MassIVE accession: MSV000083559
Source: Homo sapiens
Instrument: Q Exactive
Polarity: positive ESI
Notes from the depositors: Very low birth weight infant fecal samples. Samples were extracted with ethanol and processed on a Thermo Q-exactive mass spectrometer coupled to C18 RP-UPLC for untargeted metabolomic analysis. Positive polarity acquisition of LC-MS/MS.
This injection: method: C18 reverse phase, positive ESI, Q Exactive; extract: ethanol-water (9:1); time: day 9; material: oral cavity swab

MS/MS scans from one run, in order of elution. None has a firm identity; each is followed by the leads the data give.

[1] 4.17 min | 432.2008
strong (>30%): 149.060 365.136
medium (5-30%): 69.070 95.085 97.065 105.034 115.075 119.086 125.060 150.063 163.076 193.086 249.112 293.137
Low-mass fragments fit 119.086 C9H11+, 95.085 C7H11+, 69.070 C5H9+.

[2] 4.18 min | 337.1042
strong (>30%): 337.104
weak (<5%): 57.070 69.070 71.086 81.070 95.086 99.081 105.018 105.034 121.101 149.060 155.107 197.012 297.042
Tentative composition C18H18NaO5+. A better scan would help confirm this. Estimated probability 0.84.
Peak assignments: 337.104 = C18H18NaO5+ (precursor) | 149.060 = C9H9O2+ | 121.101 = C9H13+ | 105.034 = C7H5O+ | 105.018 = C3H5O4+ | 99.081 = C6H11O+ | 95.086 = C7H11+ | 81.070 = C6H9+ | 71.086 = C5H11+ | 69.070 = C5H9+ | 57.070 = C4H9+

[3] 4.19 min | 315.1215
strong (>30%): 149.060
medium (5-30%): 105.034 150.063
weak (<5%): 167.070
[M+H]+ of C18H18O5, probably Diethylene glycol dibenzoate, O=C(OCCOCCOC(=O)c1ccccc1)c1ccccc1. Estimated probability 0.84.
Chance of each structure for C18H18O5 [M+H]+: 0.84 Diethylene glycol dibenzoate, O=C(OCCOCCOC(=O)c1ccccc1)c1ccccc1 | 0.16 not listed
Peak assignments: 167.070 = C9H11O3+ | 149.060 = C9H9O2+ | 105.034 = C7H5O+ benzoyl
